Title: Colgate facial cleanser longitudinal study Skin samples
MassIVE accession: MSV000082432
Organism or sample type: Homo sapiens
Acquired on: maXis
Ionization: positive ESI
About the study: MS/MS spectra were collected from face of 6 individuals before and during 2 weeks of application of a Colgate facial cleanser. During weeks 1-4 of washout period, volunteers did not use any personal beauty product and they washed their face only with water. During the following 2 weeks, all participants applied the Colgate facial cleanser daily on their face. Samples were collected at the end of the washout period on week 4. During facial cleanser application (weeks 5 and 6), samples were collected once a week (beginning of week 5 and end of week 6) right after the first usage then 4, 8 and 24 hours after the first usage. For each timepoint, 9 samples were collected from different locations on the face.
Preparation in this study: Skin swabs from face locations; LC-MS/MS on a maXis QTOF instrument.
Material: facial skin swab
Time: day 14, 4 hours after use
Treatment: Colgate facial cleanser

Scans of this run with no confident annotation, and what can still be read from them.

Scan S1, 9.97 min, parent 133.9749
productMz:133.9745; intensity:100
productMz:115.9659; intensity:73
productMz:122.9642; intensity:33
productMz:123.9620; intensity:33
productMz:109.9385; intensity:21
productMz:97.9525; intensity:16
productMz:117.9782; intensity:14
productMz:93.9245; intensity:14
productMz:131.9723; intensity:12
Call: Likely inorganic or metal-containing ion. A better scan would help confirm this.

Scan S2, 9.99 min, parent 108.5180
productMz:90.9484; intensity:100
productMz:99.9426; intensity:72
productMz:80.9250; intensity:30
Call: Likely inorganic or metal-containing ion. A better scan would help confirm this.

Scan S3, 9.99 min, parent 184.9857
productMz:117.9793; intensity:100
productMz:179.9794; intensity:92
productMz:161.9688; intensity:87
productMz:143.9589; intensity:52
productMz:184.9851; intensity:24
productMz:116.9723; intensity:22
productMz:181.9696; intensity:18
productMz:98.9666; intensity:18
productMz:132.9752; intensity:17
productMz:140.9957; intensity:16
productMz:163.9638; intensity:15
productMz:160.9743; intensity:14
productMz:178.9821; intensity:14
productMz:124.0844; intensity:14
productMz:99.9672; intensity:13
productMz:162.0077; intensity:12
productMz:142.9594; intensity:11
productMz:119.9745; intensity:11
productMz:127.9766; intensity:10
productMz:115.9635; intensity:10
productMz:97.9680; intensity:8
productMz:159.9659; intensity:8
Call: Likely inorganic or metal-containing ion.

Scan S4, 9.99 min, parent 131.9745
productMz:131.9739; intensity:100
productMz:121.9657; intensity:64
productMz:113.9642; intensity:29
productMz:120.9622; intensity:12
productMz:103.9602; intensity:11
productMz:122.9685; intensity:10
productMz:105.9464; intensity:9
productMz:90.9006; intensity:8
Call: Likely inorganic or metal-containing ion.

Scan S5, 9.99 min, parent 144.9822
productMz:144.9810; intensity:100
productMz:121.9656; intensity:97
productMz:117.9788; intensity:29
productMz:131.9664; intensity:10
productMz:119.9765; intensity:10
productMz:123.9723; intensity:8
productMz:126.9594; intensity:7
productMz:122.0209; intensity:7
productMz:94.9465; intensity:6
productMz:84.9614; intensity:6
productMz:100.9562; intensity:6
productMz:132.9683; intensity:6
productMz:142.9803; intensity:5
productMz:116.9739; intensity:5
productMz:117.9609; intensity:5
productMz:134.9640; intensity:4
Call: Likely inorganic or metal-containing ion.

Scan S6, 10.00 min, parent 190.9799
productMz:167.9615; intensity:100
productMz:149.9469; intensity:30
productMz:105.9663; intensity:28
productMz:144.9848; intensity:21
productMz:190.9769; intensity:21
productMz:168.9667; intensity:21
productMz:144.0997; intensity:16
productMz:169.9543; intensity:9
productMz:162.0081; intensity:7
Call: Likely inorganic or metal-containing ion. A better scan would help confirm this.

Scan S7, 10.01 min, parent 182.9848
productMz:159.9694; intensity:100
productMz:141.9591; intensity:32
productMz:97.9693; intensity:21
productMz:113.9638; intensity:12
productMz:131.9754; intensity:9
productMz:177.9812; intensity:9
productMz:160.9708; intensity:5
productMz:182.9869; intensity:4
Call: Likely inorganic or metal-containing ion.

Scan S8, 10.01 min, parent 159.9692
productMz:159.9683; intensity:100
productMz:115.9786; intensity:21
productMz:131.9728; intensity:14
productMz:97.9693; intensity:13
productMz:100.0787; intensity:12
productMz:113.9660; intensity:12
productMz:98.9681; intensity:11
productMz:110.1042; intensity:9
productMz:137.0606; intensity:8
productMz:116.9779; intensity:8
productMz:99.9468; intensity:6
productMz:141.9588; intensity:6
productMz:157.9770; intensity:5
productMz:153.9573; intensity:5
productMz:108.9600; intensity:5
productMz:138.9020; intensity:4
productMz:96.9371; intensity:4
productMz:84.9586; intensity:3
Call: Neutral losses: H2O to 141.9588, CO2 to 115.9786. Tentative composition C4H2NO4S+. A better scan would help confirm this.

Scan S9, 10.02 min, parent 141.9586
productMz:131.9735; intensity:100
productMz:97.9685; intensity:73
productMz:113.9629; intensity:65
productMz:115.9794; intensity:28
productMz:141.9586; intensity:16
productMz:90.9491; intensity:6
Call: Likely inorganic or metal-containing ion.
